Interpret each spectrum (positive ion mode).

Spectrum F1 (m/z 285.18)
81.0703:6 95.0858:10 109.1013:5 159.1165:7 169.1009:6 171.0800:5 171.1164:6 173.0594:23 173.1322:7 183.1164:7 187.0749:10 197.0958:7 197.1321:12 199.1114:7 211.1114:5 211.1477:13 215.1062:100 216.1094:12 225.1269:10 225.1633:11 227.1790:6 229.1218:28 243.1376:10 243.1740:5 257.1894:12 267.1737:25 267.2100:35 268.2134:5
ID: Fragments with one fitting formula: 95.0858 C7H11+. No confident formula. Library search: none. Elutes at 3037 s.

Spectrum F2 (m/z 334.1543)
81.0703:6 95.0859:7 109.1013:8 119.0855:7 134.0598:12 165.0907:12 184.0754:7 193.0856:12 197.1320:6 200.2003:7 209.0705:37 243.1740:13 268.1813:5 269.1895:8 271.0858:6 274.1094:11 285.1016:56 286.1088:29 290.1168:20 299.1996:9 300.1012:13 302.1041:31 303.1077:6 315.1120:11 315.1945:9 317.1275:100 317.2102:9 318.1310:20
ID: Fragments with one fitting formula: 119.0855 C9H11+, 109.1013 C8H13+, 95.0859 C7H11+. No confident formula. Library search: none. Elutes at 3037 s.

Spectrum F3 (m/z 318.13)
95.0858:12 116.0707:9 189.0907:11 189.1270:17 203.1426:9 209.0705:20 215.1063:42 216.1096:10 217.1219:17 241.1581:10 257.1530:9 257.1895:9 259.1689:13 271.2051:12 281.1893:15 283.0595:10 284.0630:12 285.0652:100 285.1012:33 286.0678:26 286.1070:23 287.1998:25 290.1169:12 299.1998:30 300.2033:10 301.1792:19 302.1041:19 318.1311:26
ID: Reads as metal adduct ion. Elutes at 3038 s.

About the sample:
Sample origin: Aspergillus wentii
Acquired on: Q Exactive
Study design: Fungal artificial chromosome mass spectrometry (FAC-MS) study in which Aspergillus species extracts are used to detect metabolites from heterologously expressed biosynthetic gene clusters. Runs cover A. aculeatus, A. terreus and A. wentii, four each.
Title: FAC-MS A terreus
